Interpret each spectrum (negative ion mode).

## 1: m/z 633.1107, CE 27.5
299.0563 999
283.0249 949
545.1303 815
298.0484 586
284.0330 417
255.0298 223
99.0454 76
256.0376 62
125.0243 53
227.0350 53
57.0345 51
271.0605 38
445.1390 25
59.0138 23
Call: Small ions: 125.0243 C6H5O3-, 99.0454 C5H7O2-, 57.0345 C3H5O-. No formula scored well. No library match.

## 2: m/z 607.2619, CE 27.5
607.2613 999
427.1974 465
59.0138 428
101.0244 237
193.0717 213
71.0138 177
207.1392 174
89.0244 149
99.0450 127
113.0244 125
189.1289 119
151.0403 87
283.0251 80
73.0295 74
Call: Tentative formulas, best first: C27H43O15- (95% of fragment height); C28H47O10S2- (98% of fragment height). Under C27H43O15-: fragments: 427.1974 C21H31O9-, 207.1392 C13H19O2-, 193.0717 C7H13O6-, 189.1289 C13H17O-, 151.0403 C8H7O3-, 113.0244 C5H5O3-, 101.0244 C4H5O3-, 99.0450 C5H7O2-, 89.0244 C3H5O3-, 73.0295 C3H5O2-, 71.0138 C3H3O2-, 59.0138 C2H3O2-. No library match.

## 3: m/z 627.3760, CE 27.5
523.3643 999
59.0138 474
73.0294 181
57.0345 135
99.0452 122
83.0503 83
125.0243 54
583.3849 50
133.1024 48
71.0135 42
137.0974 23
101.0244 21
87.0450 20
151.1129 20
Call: Tentative formulas, best first: C33H55O11- (98% of fragment height). Under C33H55O11-: fragments: 583.3849 C32H55O9-, 523.3643 C30H51O7-, 133.1024 C10H13-, 125.0243 C6H5O3-, 99.0452 C5H7O2-, 83.0503 C5H7O-, 73.0294 C3H5O2-, 71.0135 C3H3O2-, 59.0138 C2H3O2-, 57.0345 C3H5O-. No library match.

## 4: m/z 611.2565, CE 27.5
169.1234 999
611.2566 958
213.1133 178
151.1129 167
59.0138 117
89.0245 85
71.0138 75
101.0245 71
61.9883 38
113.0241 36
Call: Small ions: 169.1234 C10H17O2-, 151.1129 C10H15O-, 101.0245 C4H5O3-, 89.0245 C3H5O3-, 71.0138 C3H3O2-, 59.0138 C2H3O2-. Tentative formulas, best first: C27H39N4O12- (95% of fragment height). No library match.

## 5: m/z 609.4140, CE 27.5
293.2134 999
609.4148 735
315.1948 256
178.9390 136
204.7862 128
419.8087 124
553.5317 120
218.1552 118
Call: Tentative formulas, best first: C31H62O9P- (57% of fragment height). Top candidate: [M-H]- of C31H63O9P. Under C31H62O9P-: fragments: 315.1948 C13H32O6P-, 293.2134 C18H29O3-, 178.9390 C3O7P-. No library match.

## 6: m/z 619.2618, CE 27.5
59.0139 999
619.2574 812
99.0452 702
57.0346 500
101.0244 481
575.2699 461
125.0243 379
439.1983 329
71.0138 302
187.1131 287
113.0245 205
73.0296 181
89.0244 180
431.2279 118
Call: Neutral losses: C6H12O6 to 439.1983. Tentative formulas, best first: C28H43O15- (94% of fragment height). Under C28H43O15-: main product ions: 575.2699 C27H43O13-, 439.1983 C22H31O9-, 431.2279 C21H35O9-, 187.1131 C13H15O-, 125.0243 C6H5O3-, 113.0245 C5H5O3-, 101.0244 C4H5O3-, 99.0452 C5H7O2-, 89.0244 C3H5O3-, 73.0296 C3H5O2-, 71.0138 C3H3O2-, 59.0139 C2H3O2-, 57.0346 C3H5O-. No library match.

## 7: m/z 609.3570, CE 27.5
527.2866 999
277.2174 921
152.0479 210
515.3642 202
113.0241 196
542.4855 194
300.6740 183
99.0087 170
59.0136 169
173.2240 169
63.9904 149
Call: Small ions: 113.0241 C5H5O3-, 99.0087 C4H3O3-, 59.0136 C2H3O2-. Possible markers: 113.0241 (hexuronic acid or hexose fragment). No formula scored well. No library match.

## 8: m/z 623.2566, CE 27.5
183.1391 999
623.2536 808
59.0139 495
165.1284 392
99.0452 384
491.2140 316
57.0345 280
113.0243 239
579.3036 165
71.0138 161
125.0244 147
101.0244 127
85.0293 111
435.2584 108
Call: Tentative composition C27H43O16-. Confidence 0.60.
Assigned peaks: m/z 623.2536 C27H43O16- precursor; m/z 491.2140 C22H35O12-; m/z 183.1391 C11H19O2-; m/z 165.1284 C11H17O-; m/z 125.0244 C6H5O3-; m/z 113.0243 C5H5O3-; m/z 101.0244 C4H5O3-; m/z 99.0452 C5H7O2-; m/z 85.0293 C4H5O2-; m/z 71.0138 C3H3O2-; m/z 59.0139 C2H3O2-; m/z 57.0345 C3H5O-

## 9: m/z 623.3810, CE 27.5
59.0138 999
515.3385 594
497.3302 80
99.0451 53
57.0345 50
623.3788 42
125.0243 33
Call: Tentative composition C34H55O10-. Confidence 0.80.
Assigned peaks: m/z 623.3788 C34H55O10- precursor; m/z 515.3385 C31H47O6-; m/z 99.0451 C5H7O2-; m/z 59.0138 C2H3O2-; m/z 57.0345 C3H5O-

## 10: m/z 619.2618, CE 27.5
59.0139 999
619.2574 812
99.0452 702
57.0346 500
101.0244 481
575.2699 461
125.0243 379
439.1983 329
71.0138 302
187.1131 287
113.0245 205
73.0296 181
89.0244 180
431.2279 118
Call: Neutral losses: C6H12O6 to 439.1983. Tentative formulas, best first: C28H43O15- (94% of fragment height). Under C28H43O15-: fragment formulas: 575.2699 C27H43O13-, 439.1983 C22H31O9-, 431.2279 C21H35O9-, 187.1131 C13H15O-, 125.0243 C6H5O3-, 113.0245 C5H5O3-, 101.0244 C4H5O3-, 99.0452 C5H7O2-, 89.0244 C3H5O3-, 73.0296 C3H5O2-, 71.0138 C3H3O2-, 59.0139 C2H3O2-, 57.0346 C3H5O-. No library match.

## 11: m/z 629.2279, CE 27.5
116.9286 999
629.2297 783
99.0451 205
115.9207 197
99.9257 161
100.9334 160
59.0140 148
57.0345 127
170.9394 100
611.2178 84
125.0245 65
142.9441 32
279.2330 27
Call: Small ions: 125.0245 C6H5O3-, 99.0451 C5H7O2-, 59.0140 C2H3O2-, 57.0345 C3H5O-. No formula scored well. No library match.

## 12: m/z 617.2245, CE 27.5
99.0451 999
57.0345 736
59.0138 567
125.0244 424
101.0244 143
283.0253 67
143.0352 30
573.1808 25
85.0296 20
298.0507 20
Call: Tentative composition C31H37O13-. Confidence 0.73.
Assigned peaks: m/z 125.0244 C6H5O3-; m/z 101.0244 C4H5O3-; m/z 99.0451 C5H7O2-; m/z 59.0138 C2H3O2-; m/z 57.0345 C3H5O-

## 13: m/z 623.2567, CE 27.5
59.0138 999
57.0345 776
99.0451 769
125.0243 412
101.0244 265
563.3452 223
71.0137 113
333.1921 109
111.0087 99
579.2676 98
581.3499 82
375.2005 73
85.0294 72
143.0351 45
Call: Tentative composition C27H43O16-. Confidence 0.64.
Assigned peaks: m/z 579.2676 C26H43O14- (loss of CO2); m/z 333.1921 C16H29O7-; m/z 143.0351 C6H7O4-; m/z 125.0243 C6H5O3-; m/z 111.0087 C5H3O3-; m/z 101.0244 C4H5O3-; m/z 99.0451 C5H7O2-; m/z 85.0294 C4H5O2-; m/z 71.0137 C3H3O2-; m/z 59.0138 C2H3O2-; m/z 57.0345 C3H5O-

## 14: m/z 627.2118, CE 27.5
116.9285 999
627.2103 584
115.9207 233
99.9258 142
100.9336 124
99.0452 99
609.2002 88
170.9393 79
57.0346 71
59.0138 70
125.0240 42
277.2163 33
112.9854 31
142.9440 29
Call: Small ions: 99.0452 C5H7O2-, 59.0138 C2H3O2-, 57.0346 C3H5O-. No formula scored well. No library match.

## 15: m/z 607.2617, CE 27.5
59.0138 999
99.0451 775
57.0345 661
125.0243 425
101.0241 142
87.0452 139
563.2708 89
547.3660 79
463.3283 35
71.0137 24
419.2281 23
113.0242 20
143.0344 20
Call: Ion C27H43O15-, likely [M-H]- of C27H44O15; structure open. Confidence 0.87.
Assigned peaks: m/z 563.2708 C26H43O13- (loss of CO2); m/z 125.0243 C6H5O3-; m/z 101.0241 C4H5O3-; m/z 99.0451 C5H7O2-; m/z 87.0452 C4H7O2-; m/z 59.0138 C2H3O2-; m/z 57.0345 C3H5O-

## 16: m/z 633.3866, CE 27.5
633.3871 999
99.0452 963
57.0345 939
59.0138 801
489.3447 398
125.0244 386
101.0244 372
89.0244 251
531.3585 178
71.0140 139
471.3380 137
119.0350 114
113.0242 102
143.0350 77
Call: Tentative composition C32H57O12-. Confidence 0.51.
Assigned peaks: m/z 633.3871 C32H57O12- precursor; m/z 489.3447 C26H49O8-; m/z 143.0350 C6H7O4-; m/z 125.0244 C6H5O3-; m/z 119.0350 C4H7O4-; m/z 113.0242 C5H5O3-; m/z 101.0244 C4H5O3-; m/z 99.0452 C5H7O2-; m/z 89.0244 C3H5O3-; m/z 71.0140 C3H3O2-; m/z 59.0138 C2H3O2-; m/z 57.0345 C3H5O-

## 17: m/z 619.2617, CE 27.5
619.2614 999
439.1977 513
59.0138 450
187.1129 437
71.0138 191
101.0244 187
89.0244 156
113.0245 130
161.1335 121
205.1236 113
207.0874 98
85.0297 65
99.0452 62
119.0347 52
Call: Ion C28H43O15-, likely [M-H]- of C28H44O15; structure open. Confidence 0.83.
Assigned peaks: m/z 619.2614 C28H43O15- precursor; m/z 439.1977 C22H31O9-; m/z 207.0874 C8H15O6-; m/z 205.1236 C13H17O2-; m/z 187.1129 C13H15O-; m/z 161.1335 C12H17-; m/z 119.0347 C4H7O4-; m/z 113.0245 C5H5O3-; m/z 101.0244 C4H5O3-; m/z 99.0452 C5H7O2-; m/z 89.0244 C3H5O3-; m/z 85.0297 C4H5O2-; m/z 71.0138 C3H3O2-; m/z 59.0138 C2H3O2-

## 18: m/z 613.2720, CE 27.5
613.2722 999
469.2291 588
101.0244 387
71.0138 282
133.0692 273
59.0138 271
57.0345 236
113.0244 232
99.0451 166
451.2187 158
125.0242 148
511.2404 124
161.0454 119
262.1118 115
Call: Tentative composition C26H45O16-. Confidence 0.76.
Assigned peaks: m/z 613.2722 C26H45O16- precursor; m/z 511.2404 C22H39O13-; m/z 469.2291 C20H37O12-; m/z 451.2187 C20H35O11-; m/z 161.0454 C6H9O5-; m/z 125.0242 C6H5O3-; m/z 113.0244 C5H5O3-; m/z 101.0244 C4H5O3-; m/z 99.0451 C5H7O2-; m/z 71.0138 C3H3O2-; m/z 59.0138 C2H3O2-; m/z 57.0345 C3H5O-

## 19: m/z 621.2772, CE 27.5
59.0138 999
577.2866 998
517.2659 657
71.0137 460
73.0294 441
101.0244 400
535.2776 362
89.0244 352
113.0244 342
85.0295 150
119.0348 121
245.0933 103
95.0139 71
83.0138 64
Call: Ion C28H45O15-, likely [M-H]- of C28H46O15; structure open. Confidence 0.74.
Assigned peaks: m/z 577.2866 C27H45O13- (loss of CO2); m/z 535.2776 C25H43O12- (loss of C3H2O3); m/z 517.2659 C25H41O11-; m/z 119.0348 C4H7O4-; m/z 113.0244 C5H5O3-; m/z 101.0244 C4H5O3-; m/z 95.0139 C5H3O2-; m/z 89.0244 C3H5O3-; m/z 85.0295 C4H5O2-; m/z 83.0138 C4H3O2-; m/z 73.0294 C3H5O2-; m/z 71.0137 C3H3O2-; m/z 59.0138 C2H3O2-

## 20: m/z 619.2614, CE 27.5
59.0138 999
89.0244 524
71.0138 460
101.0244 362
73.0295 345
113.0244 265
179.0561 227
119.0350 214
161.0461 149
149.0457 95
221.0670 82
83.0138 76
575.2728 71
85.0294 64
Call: Ion C28H43O15-, likely [M-H]- of C28H44O15; structure open. Confidence 0.74.
Assigned peaks: m/z 575.2728 C27H43O13- (loss of CO2); m/z 221.0670 C8H13O7-; m/z 179.0561 C6H11O6-; m/z 161.0461 C6H9O5-; m/z 149.0457 C5H9O5-; m/z 119.0350 C4H7O4-; m/z 113.0244 C5H5O3-; m/z 101.0244 C4H5O3-; m/z 89.0244 C3H5O3-; m/z 85.0294 C4H5O2-; m/z 83.0138 C4H3O2-; m/z 73.0295 C3H5O2-; m/z 71.0138 C3H3O2-; m/z 59.0138 C2H3O2-

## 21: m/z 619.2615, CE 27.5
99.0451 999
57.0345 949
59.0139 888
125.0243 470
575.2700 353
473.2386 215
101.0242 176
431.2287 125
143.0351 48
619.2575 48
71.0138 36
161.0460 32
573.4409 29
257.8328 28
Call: Ion C28H43O15-, likely [M-H]- of C28H44O15; structure open. Confidence 0.74.
Assigned peaks: m/z 619.2575 C28H43O15- precursor; m/z 575.2700 C27H43O13- (loss of CO2); m/z 473.2386 C23H37O10-; m/z 431.2287 C21H35O9-; m/z 143.0351 C6H7O4-; m/z 125.0243 C6H5O3-; m/z 101.0242 C4H5O3-; m/z 99.0451 C5H7O2-; m/z 59.0139 C2H3O2-; m/z 57.0345 C3H5O-

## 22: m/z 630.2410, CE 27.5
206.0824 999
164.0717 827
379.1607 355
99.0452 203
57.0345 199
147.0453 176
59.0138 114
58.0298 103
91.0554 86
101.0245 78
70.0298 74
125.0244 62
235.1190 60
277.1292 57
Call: Tentative formulas, best first: C28H40NO15- (98% of fragment height). Under C28H40NO15-: peaks explained: 379.1607 C16H27O10-, 277.1292 C12H21O7-, 235.1190 C10H19O6-, 206.0824 C11H12NO3-, 164.0717 C9H10NO2-, 147.0453 C9H7O2-, 125.0244 C6H5O3-, 101.0245 C4H5O3-, 99.0452 C5H7O2-, 91.0554 C7H7-, 70.0298 C3H4NO-, 59.0138 C2H3O2-, 58.0298 C2H4NO-, 57.0345 C3H5O-. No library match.

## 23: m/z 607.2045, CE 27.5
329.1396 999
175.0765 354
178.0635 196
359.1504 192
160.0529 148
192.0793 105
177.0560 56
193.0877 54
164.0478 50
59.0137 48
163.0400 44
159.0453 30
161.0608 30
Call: Ion C29H35O14-, likely [M-H]- of C29H36O14; structure open. Confidence 0.86.
Assigned peaks: m/z 359.1504 C20H23O6-; m/z 329.1396 C19H21O5-; m/z 193.0877 C11H13O3-; m/z 192.0793 C11H12O3-•; m/z 178.0635 C10H10O3-•; m/z 177.0560 C10H9O3-; m/z 175.0765 C11H11O2-; m/z 163.0400 C9H7O3-; m/z 160.0529 C10H8O2-•; m/z 59.0137 C2H3O2-
Ranked candidates for C29H36O14 [M-H]-: COc1cc(C2OCC(Cc3ccc(OC4OC(COC(=O)CC(=O)O)C(O)C(O)C4O)c(OC)c3)C2CO)ccc1O (in silico) (0.07); COc1cc(CC2COC(c3ccc(OC4OC(COC(=O)CC(=O)O)C(O)C(O)C4O)c(OC)c3)C2CO)ccc1O (in silico) (0.04); something else (0.89)

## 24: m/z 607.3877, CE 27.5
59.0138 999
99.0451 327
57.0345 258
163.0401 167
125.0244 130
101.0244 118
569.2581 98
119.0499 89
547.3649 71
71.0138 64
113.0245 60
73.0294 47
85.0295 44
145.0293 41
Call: Small ions: 125.0244 C6H5O3-, 113.0245 C5H5O3-, 101.0244 C4H5O3-, 99.0451 C5H7O2-, 71.0138 C3H3O2-, 59.0138 C2H3O2-, 57.0345 C3H5O-. No formula scored well. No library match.

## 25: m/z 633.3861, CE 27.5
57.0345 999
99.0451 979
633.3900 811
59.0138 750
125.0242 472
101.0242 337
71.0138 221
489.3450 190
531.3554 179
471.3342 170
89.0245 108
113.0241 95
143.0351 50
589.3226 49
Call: Tentative composition C32H57O12-. Confidence 0.51.
Assigned peaks: m/z 633.3900 C32H57O12- precursor; m/z 589.3226 C29H49O12- (loss of C3H8); m/z 531.3554 C28H51O9-; m/z 489.3450 C26H49O8-; m/z 471.3342 C26H47O7-; m/z 143.0351 C6H7O4-; m/z 125.0242 C6H5O3-; m/z 113.0241 C5H5O3-; m/z 101.0242 C4H5O3-; m/z 99.0451 C5H7O2-; m/z 89.0245 C3H5O3-; m/z 71.0138 C3H3O2-; m/z 59.0138 C2H3O2-; m/z 57.0345 C3H5O-

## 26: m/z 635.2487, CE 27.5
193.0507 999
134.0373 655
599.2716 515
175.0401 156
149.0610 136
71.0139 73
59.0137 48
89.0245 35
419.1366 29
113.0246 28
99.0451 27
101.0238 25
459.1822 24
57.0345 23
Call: Tentative composition C35H39O11-. Confidence 0.51.
Assigned peaks: m/z 193.0507 C10H9O4-; m/z 175.0401 C10H7O3-; m/z 149.0610 C9H9O2-; m/z 134.0373 C8H6O2-•; m/z 71.0139 C3H3O2-; m/z 59.0137 C2H3O2-

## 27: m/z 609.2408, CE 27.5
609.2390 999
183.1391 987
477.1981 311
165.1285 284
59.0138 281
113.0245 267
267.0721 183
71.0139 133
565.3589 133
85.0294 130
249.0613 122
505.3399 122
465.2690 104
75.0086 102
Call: Neutral losses: C5H8O4 to 477.1981. Tentative formulas, best first: C26H41O16- (87% of fragment height). Under C26H41O16-: fragment formulas: 477.1981 C21H33O12-, 267.0721 C9H15O9-, 249.0613 C9H13O8-, 183.1391 C11H19O2-, 165.1285 C11H17O-, 113.0245 C5H5O3-, 85.0294 C4H5O2-, 75.0086 C2H3O3-, 71.0139 C3H3O2-, 59.0138 C2H3O2-. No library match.

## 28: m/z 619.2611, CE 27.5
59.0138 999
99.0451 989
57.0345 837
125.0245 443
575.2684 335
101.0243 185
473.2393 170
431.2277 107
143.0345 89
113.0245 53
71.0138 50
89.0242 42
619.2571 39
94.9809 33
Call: Ion C28H43O15-, likely [M-H]- of C28H44O15; structure open. Confidence 0.75.
Assigned peaks: m/z 619.2571 C28H43O15- precursor; m/z 473.2393 C23H37O10-; m/z 143.0345 C6H7O4-; m/z 125.0245 C6H5O3-; m/z 113.0245 C5H5O3-; m/z 101.0243 C4H5O3-; m/z 99.0451 C5H7O2-; m/z 89.0242 C3H5O3-; m/z 71.0138 C3H3O2-; m/z 59.0138 C2H3O2-; m/z 57.0345 C3H5O-

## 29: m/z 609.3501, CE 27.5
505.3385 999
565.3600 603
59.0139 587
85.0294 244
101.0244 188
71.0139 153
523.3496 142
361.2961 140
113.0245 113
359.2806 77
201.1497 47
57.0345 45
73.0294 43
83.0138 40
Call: Ion C29H53O13-, likely [M-H]- of C29H54O13; structure open. Confidence 0.85.
Assigned peaks: m/z 565.3600 C28H53O11- (loss of CO2); m/z 523.3496 C26H51O10- (loss of C3H2O3); m/z 505.3385 C26H49O9-; m/z 361.2961 C20H41O5-; m/z 359.2806 C20H39O5-; m/z 201.1497 C11H21O3-; m/z 113.0245 C5H5O3-; m/z 101.0244 C4H5O3-; m/z 85.0294 C4H5O2-; m/z 83.0138 C4H3O2-; m/z 73.0294 C3H5O2-; m/z 71.0139 C3H3O2-; m/z 59.0139 C2H3O2-; m/z 57.0345 C3H5O-

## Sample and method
Source given for the study: Astragalus membranaceus
MS platform: Q Exactive
Data set: Reference metabolome of Astragalus membranaceus, several tissues, redundant spectra removed
